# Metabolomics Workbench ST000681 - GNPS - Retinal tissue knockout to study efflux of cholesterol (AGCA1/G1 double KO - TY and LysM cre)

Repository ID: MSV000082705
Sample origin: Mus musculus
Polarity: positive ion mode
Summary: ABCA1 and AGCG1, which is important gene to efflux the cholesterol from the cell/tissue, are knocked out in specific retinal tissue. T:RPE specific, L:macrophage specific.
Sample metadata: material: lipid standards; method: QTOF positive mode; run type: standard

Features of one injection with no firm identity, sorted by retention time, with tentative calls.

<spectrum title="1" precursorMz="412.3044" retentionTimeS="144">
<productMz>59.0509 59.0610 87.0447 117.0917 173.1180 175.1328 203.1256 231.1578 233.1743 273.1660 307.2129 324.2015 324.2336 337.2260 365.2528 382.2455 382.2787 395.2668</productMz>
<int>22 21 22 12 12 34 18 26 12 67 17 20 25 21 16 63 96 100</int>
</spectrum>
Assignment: By mass alone: 117.0917 C6H13O2+, 87.0447 C4H7O2+, 59.0610 C2H7N2+. No formula scored well. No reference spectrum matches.

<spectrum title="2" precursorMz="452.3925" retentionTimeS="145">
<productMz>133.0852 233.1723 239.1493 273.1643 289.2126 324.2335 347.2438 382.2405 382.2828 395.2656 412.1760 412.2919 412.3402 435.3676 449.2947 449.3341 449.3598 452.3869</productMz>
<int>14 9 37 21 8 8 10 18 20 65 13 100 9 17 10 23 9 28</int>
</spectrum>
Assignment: Ion formula probably C24H54NO6+. A better scan would help confirm this. Some main peaks are unassigned, so the spectrum may be mixed.

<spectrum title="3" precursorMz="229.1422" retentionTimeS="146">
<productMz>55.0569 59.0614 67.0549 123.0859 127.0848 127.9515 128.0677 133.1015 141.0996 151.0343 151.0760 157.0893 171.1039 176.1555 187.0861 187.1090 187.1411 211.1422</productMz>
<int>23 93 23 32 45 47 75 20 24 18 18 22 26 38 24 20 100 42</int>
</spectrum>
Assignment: By mass alone: 67.0549 C5H7+, 59.0614 C2H7N2+. No formula scored well. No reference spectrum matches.

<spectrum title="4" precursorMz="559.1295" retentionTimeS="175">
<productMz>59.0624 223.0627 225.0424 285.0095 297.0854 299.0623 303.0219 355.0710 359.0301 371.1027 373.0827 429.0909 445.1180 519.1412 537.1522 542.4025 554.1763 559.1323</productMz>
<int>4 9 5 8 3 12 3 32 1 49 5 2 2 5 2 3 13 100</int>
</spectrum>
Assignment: Likely siloxane background ion.

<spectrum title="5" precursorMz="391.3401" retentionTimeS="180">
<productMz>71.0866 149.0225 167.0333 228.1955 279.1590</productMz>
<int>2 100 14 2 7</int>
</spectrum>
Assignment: No formula scored well. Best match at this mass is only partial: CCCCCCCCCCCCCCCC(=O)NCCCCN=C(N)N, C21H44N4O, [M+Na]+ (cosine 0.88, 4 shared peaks).

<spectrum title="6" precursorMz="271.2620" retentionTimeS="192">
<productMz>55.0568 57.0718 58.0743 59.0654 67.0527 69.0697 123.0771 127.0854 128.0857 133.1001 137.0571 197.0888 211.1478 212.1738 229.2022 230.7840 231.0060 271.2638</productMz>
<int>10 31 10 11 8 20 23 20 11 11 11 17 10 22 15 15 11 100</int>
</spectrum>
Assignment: By mass alone: 69.0697 C5H9+. No formula scored well. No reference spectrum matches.

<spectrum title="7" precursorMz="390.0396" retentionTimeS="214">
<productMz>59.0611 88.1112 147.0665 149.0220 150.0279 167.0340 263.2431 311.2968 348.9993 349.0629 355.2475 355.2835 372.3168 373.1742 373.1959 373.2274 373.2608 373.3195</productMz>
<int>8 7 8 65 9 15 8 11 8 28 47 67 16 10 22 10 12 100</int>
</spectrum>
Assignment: By mass alone: 88.1112 C5H14N+, 59.0611 C2H7N2+. No formula scored well. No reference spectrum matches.

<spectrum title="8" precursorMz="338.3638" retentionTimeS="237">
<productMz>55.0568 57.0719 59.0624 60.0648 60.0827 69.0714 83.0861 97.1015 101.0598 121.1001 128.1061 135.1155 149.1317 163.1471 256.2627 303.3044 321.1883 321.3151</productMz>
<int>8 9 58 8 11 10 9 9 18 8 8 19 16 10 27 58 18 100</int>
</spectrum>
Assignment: By mass alone: 97.1015 C7H13+, 83.0861 C6H11+. No formula scored well. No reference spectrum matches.

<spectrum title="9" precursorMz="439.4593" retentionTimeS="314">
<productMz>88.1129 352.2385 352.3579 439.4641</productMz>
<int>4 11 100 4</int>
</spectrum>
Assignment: Candidate ion formulas, none certain: C28H59N2O+ (score 0.11, explains 70%). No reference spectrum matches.

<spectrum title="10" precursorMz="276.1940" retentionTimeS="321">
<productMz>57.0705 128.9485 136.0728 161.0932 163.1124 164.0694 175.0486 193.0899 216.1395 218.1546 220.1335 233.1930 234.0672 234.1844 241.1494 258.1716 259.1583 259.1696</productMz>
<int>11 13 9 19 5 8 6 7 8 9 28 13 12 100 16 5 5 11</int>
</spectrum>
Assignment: Mass differences fit C2H2O to 234.1844. Candidate ion formulas, none certain: C17H26NO2+ (score 0.59, explains 51%). Top candidate: [M+H]+ of C17H25NO2. Assuming C17H26NO2+: fragments: 259.1696 C17H23O2+, 234.1844 C15H24NO+, 220.1335 C13H18NO2+, 218.1546 C14H20NO+, 216.1395 C14H18NO+, 164.0694 C9H10NO2+, 163.1124 C11H15O+, 57.0705 C4H9+. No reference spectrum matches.

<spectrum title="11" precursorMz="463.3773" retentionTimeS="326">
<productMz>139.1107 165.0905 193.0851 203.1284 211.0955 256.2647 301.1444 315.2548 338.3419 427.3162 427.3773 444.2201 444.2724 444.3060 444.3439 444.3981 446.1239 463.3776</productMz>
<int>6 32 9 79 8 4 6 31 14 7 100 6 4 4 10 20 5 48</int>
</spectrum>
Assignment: Candidate ion formulas, none certain: C29H51O4+ (score 0.62, explains 57%). Top candidate: [M+H]+ of C29H50O4. Assuming C29H51O4+: peaks explained: 315.2548 C18H35O4+, 211.0955 C11H15O4+, 203.1284 C10H19O4+, 193.0851 C11H13O3+, 165.0905 C10H13O2+, 139.1107 C9H15O+. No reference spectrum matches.

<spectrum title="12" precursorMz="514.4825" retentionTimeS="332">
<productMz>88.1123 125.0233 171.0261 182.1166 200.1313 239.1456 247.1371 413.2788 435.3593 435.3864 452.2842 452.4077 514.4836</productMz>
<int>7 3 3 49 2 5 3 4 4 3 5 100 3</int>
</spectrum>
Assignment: Candidate ion formulas, none certain: C31H64NO4+ (score 0.75, explains 54%). Assuming C31H64NO4+: peaks explained: 452.4077 C28H54NO3+, 182.1166 C10H16NO2+. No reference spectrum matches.

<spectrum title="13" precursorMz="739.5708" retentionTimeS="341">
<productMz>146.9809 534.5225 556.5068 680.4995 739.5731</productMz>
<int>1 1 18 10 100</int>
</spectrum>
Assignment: C40H81N2NaO6P+; most likely C40H81N2O6P as [M+Na]+. No structure assigned. Likely class: Sphingolipids.
Annotated peaks: 680.4995: C37H72NNaO6P+; 739.5731: C40H81N2NaO6P+ (precursor)

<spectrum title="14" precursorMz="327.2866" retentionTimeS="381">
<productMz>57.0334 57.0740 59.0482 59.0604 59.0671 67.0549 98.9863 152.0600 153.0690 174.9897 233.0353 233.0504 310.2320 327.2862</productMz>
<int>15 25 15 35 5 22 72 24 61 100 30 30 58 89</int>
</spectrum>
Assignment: By mass alone: 67.0549 C5H7+, 59.0604 C2H7N2+, 59.0482 C3H7O+, 57.0334 C3H5O+. No formula scored well. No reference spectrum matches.

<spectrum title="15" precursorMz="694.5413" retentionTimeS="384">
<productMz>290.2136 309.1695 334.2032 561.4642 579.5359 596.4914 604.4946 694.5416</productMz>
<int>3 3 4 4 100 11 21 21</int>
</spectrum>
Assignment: Ion formula probably C37H77NO8P+.

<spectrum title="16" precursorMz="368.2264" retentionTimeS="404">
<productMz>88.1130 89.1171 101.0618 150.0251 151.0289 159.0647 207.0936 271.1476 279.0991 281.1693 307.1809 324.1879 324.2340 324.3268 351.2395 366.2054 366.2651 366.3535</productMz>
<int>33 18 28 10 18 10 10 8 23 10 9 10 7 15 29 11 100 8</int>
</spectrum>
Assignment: By mass alone: 88.1130 C5H14N+. No formula scored well. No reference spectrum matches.

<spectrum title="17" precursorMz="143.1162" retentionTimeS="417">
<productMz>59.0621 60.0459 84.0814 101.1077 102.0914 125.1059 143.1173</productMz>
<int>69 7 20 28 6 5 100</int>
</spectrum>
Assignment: By mass alone: 101.1077 C5H13N2+. No formula scored well. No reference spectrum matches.

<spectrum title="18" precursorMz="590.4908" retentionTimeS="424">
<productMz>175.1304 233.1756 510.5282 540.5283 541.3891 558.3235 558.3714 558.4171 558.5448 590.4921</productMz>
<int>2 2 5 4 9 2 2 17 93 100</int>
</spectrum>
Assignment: The ion is C35H69KNO3+. This ion alone may not settle the call. Some main peaks are unassigned, so the spectrum may be mixed.

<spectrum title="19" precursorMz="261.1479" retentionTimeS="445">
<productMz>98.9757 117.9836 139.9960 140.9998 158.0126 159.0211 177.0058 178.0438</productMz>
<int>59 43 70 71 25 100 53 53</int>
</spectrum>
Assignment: The ion is C16H21O3+. This ion alone may not settle the call.

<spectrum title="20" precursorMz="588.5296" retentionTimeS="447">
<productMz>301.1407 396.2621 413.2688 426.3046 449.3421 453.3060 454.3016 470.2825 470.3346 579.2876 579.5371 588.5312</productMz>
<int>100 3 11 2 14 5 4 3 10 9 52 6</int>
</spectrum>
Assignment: Ion formula probably C36H71NNaO3+. A better scan would help confirm this.

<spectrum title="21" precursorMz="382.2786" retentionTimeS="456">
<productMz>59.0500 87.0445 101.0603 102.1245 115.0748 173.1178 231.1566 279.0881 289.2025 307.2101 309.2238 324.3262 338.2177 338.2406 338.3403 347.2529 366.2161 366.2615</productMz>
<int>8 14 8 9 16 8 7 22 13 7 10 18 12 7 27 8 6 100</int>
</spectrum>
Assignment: By mass alone: 101.0603 C5H9O2+, 87.0445 C4H7O2+, 59.0500 C3H7O+. Candidate ion formulas, none certain: C18H40NO7+ (score 0.29, explains 61%). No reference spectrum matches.

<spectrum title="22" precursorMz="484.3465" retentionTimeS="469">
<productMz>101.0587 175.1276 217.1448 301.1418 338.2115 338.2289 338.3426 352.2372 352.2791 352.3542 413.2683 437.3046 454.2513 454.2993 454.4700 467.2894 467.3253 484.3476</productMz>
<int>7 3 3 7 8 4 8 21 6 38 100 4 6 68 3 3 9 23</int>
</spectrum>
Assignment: Candidate ion formulas, none certain: C27H50NO4S+ (score 0.39, explains 64%). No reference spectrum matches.

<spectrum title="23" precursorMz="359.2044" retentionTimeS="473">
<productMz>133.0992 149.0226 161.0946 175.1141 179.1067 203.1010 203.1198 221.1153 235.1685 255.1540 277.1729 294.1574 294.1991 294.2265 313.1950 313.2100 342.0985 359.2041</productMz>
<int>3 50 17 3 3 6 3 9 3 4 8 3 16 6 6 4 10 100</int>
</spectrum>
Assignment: Ion formula probably C16H32NaO7+. This ion alone may not settle the call.

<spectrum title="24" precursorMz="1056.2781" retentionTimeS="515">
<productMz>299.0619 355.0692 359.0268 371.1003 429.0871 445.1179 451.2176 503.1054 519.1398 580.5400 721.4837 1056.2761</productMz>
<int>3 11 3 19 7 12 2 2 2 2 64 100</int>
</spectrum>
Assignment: Likely siloxane background ion. A better scan would help confirm this.

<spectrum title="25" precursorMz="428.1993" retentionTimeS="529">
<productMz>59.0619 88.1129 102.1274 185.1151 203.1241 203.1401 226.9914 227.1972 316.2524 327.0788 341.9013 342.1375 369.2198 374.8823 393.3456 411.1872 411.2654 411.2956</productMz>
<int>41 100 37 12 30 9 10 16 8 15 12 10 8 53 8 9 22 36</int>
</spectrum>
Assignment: By mass alone: 102.1274 C6H16N+, 88.1129 C5H14N+. No formula scored well. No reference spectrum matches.
